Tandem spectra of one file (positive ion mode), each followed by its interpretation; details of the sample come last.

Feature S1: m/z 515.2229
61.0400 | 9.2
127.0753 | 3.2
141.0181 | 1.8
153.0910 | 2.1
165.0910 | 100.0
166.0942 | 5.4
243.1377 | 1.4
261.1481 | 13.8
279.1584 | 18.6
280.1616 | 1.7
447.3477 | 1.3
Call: Tentative formulas, best first: C23H35N2O11+ 0.29. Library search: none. It comes off at 219 s.

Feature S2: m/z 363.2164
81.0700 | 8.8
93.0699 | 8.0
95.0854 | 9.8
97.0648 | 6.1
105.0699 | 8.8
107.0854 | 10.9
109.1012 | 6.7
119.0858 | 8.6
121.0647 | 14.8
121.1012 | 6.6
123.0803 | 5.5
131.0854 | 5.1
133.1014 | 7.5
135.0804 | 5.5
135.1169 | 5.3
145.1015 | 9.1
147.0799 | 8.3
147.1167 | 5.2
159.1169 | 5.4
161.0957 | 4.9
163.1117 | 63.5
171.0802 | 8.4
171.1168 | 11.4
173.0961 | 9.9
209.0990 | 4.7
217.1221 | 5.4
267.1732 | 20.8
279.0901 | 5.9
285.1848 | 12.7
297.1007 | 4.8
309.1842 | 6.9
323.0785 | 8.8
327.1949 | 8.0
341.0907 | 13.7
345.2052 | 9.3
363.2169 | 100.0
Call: Likely formula C21H30O5 ([M+H]+, ion C21H31O5+). Likely class: Steroids and steroid derivatives. (p = 0.95). It comes off at 216 s.
Possible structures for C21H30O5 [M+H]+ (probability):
CC12CCC(=O)C=C1CCC1C2C(=O)CC2(C)C1CCC2(O)C(O)CO (16%)
CC(=O)C1C(O)C(O)C2C3CCC4=CC(=O)CCC4(C)C3C(O)CC12C (3%)
CC12CCC(=O)C=C1CCC1C2C(=O)CC2(C)C(C(O)CO)CCC12O (3%)
other (78%)
Peak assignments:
81.0700 C6H9+
93.0699 C7H9+
95.0854 C7H11+
97.0648 C6H9O+
105.0699 C8H9+
107.0854 C8H11+
109.1012 C8H13+
119.0858 C9H11+
121.0647 C8H9O+
121.1012 C9H13+
123.0803 C8H11O+
131.0854 C10H11+
133.1014 C10H13+
135.0804 C9H11O+
135.1169 C10H15+
145.1015 C11H13+
147.0799 C10H11O+
147.1167 C11H15+
159.1169 C12H15+
161.0957 C11H13O+
163.1117 C11H15O+
171.0802 C12H11O+
171.1168 C13H15+
173.0961 C12H13O+
217.1221 C14H17O2+
267.1732 C19H23O+
285.1848 C19H25O2+
309.1842 C21H25O2+
327.1949 C21H27O3+
345.2052 C21H29O4+
363.2169 precursor

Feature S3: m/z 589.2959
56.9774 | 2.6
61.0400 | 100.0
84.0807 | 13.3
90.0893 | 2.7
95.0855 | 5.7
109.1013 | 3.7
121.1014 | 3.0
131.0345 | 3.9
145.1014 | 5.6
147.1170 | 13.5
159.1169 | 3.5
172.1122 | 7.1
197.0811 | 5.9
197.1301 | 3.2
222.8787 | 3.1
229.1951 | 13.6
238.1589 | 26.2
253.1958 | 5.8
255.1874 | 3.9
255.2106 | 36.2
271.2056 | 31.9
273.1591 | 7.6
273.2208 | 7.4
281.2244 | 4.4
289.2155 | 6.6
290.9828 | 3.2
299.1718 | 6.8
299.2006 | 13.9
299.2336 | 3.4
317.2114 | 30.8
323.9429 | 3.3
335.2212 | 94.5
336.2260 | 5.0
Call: Low-mass fragments fit 172.1122 C12H14N+, 147.1170 C11H15+, 145.1014 C11H13+, 95.0855 C7H11+, 84.0807 C5H10N+. Tentative formulas, best first: C27H45N2O12+ 0.23. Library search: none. It comes off at 220 s.

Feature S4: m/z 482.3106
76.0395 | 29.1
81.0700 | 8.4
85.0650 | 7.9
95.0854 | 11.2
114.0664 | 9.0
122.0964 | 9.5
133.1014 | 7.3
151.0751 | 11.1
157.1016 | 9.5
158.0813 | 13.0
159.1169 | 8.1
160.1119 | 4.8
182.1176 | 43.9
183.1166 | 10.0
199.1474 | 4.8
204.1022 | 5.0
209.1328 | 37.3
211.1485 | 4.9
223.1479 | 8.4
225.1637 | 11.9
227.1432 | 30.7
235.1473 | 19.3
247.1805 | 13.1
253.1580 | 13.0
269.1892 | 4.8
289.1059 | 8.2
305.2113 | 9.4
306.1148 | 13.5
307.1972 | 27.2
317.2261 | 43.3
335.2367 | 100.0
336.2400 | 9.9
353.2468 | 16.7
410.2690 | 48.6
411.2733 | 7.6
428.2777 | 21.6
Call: Likely formula C26H43NO7 ([M+H]+, ion C26H44NO7+). Likely class: Steroids and steroid derivatives. A better scan would help confirm this. (p = 0.90). It comes off at 219 s.
Peak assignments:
76.0395 C2H6NO2+
81.0700 C6H9+
85.0650 C5H9O+
95.0854 C7H11+
122.0964 C8H12N+
133.1014 C10H13+
151.0751 C9H11O2+
157.1016 C12H13+
158.0813 C7H12NO3+
159.1169 C12H15+
160.1119 C11H14N+
182.1176 C10H16NO2+
183.1166 C14H15+
199.1474 C15H19+
204.1022 C12H14NO2+
209.1328 C16H17+
211.1485 C16H19+
223.1479 C17H19+
225.1637 C17H21+
227.1432 C16H19O+
235.1473 C18H19+
253.1580 C18H21O+
305.2113 C19H29O3+
317.2261 C24H29+
335.2367 C24H31O+
353.2468 C24H33O2+
410.2690 C26H36NO3+
428.2777 C26H38NO4+

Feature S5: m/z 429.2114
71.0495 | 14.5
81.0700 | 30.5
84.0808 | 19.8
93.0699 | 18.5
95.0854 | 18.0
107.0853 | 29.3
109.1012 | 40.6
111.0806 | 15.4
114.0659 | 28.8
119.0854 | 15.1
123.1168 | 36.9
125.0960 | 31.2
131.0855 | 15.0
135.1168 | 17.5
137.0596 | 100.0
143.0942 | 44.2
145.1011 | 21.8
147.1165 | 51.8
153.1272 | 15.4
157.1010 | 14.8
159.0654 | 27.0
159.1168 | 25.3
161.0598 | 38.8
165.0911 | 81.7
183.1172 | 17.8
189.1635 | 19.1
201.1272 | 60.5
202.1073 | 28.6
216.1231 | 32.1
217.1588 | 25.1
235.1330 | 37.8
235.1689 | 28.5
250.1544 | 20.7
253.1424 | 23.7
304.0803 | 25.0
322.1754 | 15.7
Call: Low-mass fragments fit 159.1168 C12H15+, 157.1010 C12H13+, 147.1165 C11H15+, 145.1011 C11H13+, 135.1168 C10H15+, 131.0855 C10H11+, 125.0960 C8H13O+, 123.1168 C9H15+, 119.0854 C9H11+, 114.0659 C4H8N3O+, 111.0806 C7H11O+, 109.1012 C8H13+, 107.0853 C8H11+, 95.0854 C7H11+, 93.0699 C7H9+, 84.0808 C5H10N+, 81.0700 C6H9+, 71.0495 C4H7O+. Often a marker: 84.0808 (lysine or pipecolate immonium); isomers are possible. Formula: undetermined. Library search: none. It comes off at 215 s.

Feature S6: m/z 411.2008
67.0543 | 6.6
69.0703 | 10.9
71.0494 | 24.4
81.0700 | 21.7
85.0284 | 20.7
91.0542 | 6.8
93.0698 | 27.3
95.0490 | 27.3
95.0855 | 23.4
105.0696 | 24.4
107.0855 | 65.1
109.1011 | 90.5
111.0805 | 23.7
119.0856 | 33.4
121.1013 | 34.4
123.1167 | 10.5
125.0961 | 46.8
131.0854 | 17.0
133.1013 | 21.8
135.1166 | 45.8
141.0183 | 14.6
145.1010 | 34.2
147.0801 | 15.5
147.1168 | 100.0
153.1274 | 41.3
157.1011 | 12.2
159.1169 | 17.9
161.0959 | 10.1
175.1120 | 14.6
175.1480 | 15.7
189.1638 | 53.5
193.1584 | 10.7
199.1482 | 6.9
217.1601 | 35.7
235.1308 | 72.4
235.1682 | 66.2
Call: Tentative composition C21H31O8+. (p = 0.56). It comes off at 214 s.
Peak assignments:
67.0543 C5H7+
69.0703 C5H9+
71.0494 C4H7O+
81.0700 C6H9+
85.0284 C4H5O2+
91.0542 C7H7+
93.0698 C7H9+
95.0490 C6H7O+
95.0855 C7H11+
105.0696 C8H9+
107.0855 C8H11+
109.1011 C8H13+
111.0805 C7H11O+
119.0856 C9H11+
121.1013 C9H13+
123.1167 C9H15+
125.0961 C8H13O+
131.0854 C10H11+
133.1013 C10H13+
135.1166 C10H15+
141.0183 C6H5O4+
145.1010 C11H13+
147.0801 C10H11O+
147.1168 C11H15+
153.1274 C10H17O+
157.1011 C12H13+
159.1169 C12H15+
161.0959 C11H13O+
175.1120 C12H15O+
175.1480 C13H19+
189.1638 C14H21+
193.1584 C13H21O+
199.1482 C15H19+
235.1682 C15H23O2+

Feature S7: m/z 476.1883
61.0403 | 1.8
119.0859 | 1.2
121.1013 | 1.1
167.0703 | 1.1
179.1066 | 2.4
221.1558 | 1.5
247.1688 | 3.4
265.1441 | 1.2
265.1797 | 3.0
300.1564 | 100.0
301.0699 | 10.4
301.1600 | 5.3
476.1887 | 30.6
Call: Tentative composition C22H31NNaO9+. (p = 0.58). It comes off at 214 s.
Peak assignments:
300.1564 C16H23NNaO3+
476.1887 precursor

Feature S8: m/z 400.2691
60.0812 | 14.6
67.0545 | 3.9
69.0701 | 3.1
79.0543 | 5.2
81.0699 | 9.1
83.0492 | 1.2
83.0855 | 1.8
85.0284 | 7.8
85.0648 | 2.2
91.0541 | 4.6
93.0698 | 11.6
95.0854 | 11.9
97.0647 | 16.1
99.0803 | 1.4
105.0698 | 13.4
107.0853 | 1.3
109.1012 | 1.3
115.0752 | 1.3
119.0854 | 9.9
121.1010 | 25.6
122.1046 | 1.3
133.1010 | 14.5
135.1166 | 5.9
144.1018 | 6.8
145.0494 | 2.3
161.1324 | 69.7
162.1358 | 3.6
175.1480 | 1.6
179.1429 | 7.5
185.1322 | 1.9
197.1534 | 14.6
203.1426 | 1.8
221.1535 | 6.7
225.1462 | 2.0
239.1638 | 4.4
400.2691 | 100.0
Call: Tentatively the lipid CAR 14:2;O2 (C21H37NO6, [M+H]+). (p = 0.59). It comes off at 219 s.
Peak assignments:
60.0812 C3H10N+
67.0545 C5H7+
69.0701 C5H9+
79.0543 C6H7+
81.0699 C6H9+
85.0284 C4H5O2+
91.0541 C7H7+
93.0698 C7H9+
95.0854 C7H11+
97.0647 C6H9O+
105.0698 C8H9+
119.0854 C9H11+
121.1010 C9H13+
133.1010 C10H13+
135.1166 C10H15+
144.1018 C7H14NO2+
161.1324 C12H17+
179.1429 C12H19O+
197.1534 C12H21O2+
221.1535 C14H21O2+
239.1638 C14H23O3+
400.2691 precursor

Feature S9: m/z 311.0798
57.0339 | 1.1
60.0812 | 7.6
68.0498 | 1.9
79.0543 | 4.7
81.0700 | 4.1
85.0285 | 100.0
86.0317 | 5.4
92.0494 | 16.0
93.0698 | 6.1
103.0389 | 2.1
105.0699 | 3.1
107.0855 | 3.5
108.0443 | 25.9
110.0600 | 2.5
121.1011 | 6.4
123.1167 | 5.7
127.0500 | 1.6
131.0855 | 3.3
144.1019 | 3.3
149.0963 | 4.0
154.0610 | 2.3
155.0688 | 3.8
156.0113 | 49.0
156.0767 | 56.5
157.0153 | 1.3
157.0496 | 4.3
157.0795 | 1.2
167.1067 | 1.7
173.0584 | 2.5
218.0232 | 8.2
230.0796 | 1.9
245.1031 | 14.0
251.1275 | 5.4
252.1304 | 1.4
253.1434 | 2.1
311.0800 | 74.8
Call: [M+H]+ of C12H14N4O4S; best candidate, uncertain: Sulfadimethoxine, COc1cc(NS(=O)(=O)c2ccc(N)cc2)nc(OC)n1. Likely class: Benzene and substituted derivatives. (p = 0.59). It comes off at 217 s.
Possible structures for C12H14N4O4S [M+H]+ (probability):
Sulfadimethoxine, COc1cc(NS(=O)(=O)c2ccc(N)cc2)nc(OC)n1 (59%)
sulphamoprine, COc1cc(OC)nc(NS(=O)(=O)c2ccc(N)cc2)n1 (15%)
Sulfadoxine, COc1ncnc(NS(=O)(=O)c2ccc(N)cc2)c1OC (10%)
other (16%)
Peak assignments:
60.0812 C3H10N+
79.0543 C6H7+
81.0700 C6H9+
85.0285 C4H5O2+
92.0494 C6H6N+
93.0698 C7H9+
108.0443 C6H6NO+
121.1011 C9H13+
123.1167 C9H15+
156.0113 C6H6NO2S+
156.0767 C6H10N3O2+
157.0496 C7H9O4+
218.0232 C6H8N3O4S+
245.1031 C12H13N4O2+
311.0800 precursor

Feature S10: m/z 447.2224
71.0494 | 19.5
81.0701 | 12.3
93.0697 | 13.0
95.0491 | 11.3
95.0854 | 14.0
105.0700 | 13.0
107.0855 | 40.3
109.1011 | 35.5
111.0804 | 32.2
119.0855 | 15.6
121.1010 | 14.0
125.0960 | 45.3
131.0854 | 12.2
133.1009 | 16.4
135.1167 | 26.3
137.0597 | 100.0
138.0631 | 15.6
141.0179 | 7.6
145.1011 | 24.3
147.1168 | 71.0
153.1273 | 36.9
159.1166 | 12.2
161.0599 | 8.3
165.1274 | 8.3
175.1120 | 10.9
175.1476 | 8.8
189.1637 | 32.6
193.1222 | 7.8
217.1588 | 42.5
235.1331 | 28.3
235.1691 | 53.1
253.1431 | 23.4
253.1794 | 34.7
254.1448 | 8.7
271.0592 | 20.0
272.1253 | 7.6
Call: Likely formula C21H34O10 ([M+H]+, ion C21H35O10+). (p = 0.79). It comes off at 214 s.
Peak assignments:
71.0494 C4H7O+
81.0701 C6H9+
93.0697 C7H9+
95.0491 C6H7O+
95.0854 C7H11+
105.0700 C8H9+
107.0855 C8H11+
109.1011 C8H13+
111.0804 C7H11O+
119.0855 C9H11+
121.1010 C9H13+
125.0960 C8H13O+
131.0854 C10H11+
133.1009 C10H13+
135.1167 C10H15+
137.0597 C8H9O2+
141.0179 C6H5O4+
145.1011 C11H13+
147.1168 C11H15+
153.1273 C10H17O+
159.1166 C12H15+
161.0599 C10H9O2+
165.1274 C11H17O+
175.1120 C12H15O+
175.1476 C13H19+
189.1637 C14H21+
193.1222 C12H17O2+
217.1588 C15H21O+
235.1331 C14H19O3+
235.1691 C15H23O2+
253.1431 C14H21O4+
253.1794 C15H25O3+

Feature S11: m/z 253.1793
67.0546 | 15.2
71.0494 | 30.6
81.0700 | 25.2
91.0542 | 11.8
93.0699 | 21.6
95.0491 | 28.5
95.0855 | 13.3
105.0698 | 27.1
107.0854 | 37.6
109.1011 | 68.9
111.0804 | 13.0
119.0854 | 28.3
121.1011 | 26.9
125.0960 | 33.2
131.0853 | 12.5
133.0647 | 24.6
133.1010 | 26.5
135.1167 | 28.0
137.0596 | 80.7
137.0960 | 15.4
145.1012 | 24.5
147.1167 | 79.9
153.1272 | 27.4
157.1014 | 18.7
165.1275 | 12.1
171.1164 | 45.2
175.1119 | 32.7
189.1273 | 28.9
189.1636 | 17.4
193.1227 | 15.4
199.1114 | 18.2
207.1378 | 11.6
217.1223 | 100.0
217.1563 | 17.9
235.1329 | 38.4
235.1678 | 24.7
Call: Likely formula C15H24O3 ([M+H]+, ion C15H25O3+). (p = 0.82). It comes off at 214 s.
Peak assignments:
67.0546 C5H7+
71.0494 C4H7O+
81.0700 C6H9+
91.0542 C7H7+
93.0699 C7H9+
95.0491 C6H7O+
95.0855 C7H11+
105.0698 C8H9+
107.0854 C8H11+
109.1011 C8H13+
111.0804 C7H11O+
119.0854 C9H11+
121.1011 C9H13+
125.0960 C8H13O+
131.0853 C10H11+
133.0647 C9H9O+
133.1010 C10H13+
135.1167 C10H15+
137.0596 C8H9O2+
137.0960 C9H13O+
147.1167 C11H15+
153.1272 C10H17O+
157.1014 C12H13+
165.1275 C11H17O+
171.1164 C13H15+
175.1119 C12H15O+
189.1273 C13H17O+
189.1636 C14H21+
193.1227 C12H17O2+
207.1378 C13H19O2+

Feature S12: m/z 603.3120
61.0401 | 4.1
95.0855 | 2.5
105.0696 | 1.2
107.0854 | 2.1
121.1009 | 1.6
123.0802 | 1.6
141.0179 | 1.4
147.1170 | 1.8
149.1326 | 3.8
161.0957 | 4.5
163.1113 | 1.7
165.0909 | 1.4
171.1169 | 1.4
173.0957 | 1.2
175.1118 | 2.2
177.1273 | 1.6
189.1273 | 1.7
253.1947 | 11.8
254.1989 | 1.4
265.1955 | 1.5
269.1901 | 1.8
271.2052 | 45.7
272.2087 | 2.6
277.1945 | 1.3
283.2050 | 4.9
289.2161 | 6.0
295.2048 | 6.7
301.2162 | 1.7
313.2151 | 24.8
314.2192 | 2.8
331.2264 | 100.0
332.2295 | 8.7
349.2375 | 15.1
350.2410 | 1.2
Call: Tentative formulas, best first: C28H47N2O12+ 0.24. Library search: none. It comes off at 213 s.

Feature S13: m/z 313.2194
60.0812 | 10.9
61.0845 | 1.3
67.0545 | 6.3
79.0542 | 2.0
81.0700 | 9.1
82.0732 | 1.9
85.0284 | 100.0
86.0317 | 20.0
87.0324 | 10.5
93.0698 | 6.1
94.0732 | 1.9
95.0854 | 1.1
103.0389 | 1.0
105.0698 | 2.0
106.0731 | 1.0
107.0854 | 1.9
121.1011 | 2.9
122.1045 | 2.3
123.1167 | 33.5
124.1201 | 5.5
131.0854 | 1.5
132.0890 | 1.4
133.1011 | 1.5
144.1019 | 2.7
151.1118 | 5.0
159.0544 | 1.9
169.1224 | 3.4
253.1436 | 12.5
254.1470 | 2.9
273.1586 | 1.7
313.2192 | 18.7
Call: Tentatively the lipid CAR 10:2 (C17H29NO4, [M+H]+). The selected precursor is its M+1 isotope peak. (p = 0.57). It comes off at 219 s.

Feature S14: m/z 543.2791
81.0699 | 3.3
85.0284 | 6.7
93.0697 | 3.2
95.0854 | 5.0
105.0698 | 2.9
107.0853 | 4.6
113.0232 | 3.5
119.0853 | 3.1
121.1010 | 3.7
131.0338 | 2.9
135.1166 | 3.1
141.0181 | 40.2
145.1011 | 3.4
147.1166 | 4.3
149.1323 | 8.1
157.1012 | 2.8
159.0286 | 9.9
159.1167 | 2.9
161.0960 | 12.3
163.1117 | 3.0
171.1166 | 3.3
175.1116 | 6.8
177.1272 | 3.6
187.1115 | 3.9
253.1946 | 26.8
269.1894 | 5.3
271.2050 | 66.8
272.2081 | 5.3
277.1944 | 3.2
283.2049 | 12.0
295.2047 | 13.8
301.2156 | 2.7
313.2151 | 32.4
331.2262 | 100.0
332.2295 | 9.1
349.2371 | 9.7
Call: [M+H]+ of C27H42O11; a weak lead is Cortolone-3-glucuronide, CC12CC(OC3OC(C(=O)O)C(O)C(O)C3O)CCC1CCC1C2C(=O)CC2(C)C1CCC2(O)C(O)CO or something close to it. Likely class: Steroids and steroid derivatives. (p = 0.51). It comes off at 221 s.
Possible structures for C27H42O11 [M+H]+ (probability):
CC12CCC(OC3OC(C(=O)O)C(O)C(O)C3O)CC1CCC1C2C(=O)CC2(C)C1CCC2(O)C(O)CO (23%)
Cortolone-3-glucuronide, CC12CC(OC3OC(C(=O)O)C(O)C(O)C3O)CCC1CCC1C2C(=O)CC2(C)C1CCC2(O)C(O)CO (13%)
CC12CCC(O)CC1CCC1C2C(O)CC2(C)C1CCC2(O)C(=O)COC1OC(C(=O)O)C(O)C(O)C1O (5%)
other (59%)
Peak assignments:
85.0284 C4H5O2+
95.0854 C7H11+
107.0853 C8H11+
141.0181 C6H5O4+
147.1166 C11H15+
149.1323 C11H17+
159.0286 C6H7O5+
161.0960 C11H13O+
175.1116 C12H15O+
253.1946 C19H25+
269.1894 C19H25O+
271.2050 C19H27O+
283.2049 C20H27O+
295.2047 C21H27O+
313.2151 C21H29O2+
331.2262 C21H31O3+
349.2371 C21H33O4+

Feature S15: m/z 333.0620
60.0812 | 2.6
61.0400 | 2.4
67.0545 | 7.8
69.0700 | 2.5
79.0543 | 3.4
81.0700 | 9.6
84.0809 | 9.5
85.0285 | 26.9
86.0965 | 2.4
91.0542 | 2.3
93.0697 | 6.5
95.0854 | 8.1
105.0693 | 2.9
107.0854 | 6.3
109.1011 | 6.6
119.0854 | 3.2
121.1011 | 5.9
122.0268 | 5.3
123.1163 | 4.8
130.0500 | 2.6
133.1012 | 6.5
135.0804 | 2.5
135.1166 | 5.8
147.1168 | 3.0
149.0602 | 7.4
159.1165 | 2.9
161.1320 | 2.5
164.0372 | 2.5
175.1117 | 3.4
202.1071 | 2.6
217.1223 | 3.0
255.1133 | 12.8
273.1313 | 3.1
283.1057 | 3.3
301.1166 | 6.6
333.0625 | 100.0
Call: [M+Na]+ of C12H14N4O4S; best candidate, uncertain: Sulfadimethoxine, COc1cc(NS(=O)(=O)c2ccc(N)cc2)nc(OC)n1. Likely class: Benzene and substituted derivatives. Another ion of the same compound would help confirm this. (p = 0.55). It comes off at 217 s.
Peak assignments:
60.0812 C3H10N+
67.0545 C5H7+
69.0700 C5H9+
79.0543 C6H7+
81.0700 C6H9+
84.0809 C5H10N+
85.0285 C4H5O2+
91.0542 C7H7+
93.0697 C7H9+
95.0854 C7H11+
105.0693 C8H9+
107.0854 C8H11+
109.1011 C8H13+
119.0854 C9H11+
121.1011 C9H13+
122.0268 C3H8NO2S+
130.0500 C5H8NO3+
133.1012 C10H13+
135.0804 C9H11O+
149.0602 C9H9O2+
164.0372 C5H10NO3S+
333.0625 precursor

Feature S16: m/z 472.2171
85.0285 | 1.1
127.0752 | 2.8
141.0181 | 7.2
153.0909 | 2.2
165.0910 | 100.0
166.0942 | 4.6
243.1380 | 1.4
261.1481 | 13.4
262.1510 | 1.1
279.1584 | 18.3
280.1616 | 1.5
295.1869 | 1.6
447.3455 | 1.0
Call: [M+NH4]+ of C22H30O10; probably alpha-CEHC glucuronide, Cc1c(C)c2c(c(C)c1OC1OC(C(=O)O)C(O)C(O)C1O)CCC(C)(CCC(=O)O)O2 or a near isomer. Likely class: Organooxygen compounds. (p = 0.86). It comes off at 219 s.
Possible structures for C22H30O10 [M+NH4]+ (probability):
alpha-CEHC glucuronide, Cc1c(C)c2c(c(C)c1OC1OC(C(=O)O)C(O)C(O)C1O)CCC(C)(CCC(=O)O)O2 (36%)
other (64%)
Peak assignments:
141.0181 C6H5O4+
165.0910 C10H13O2+
261.1481 C16H21O3+
279.1584 C16H23O4+

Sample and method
Organism: Homo sapiens
Acquired on: Q Exactive
Preparation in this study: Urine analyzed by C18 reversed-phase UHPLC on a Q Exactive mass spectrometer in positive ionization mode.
Clinical group: type 1 diabetes
Material: urine
Method: C18 RP-UHPLC positive mode, Q Exactive
Project: SEED Grants - - Urine
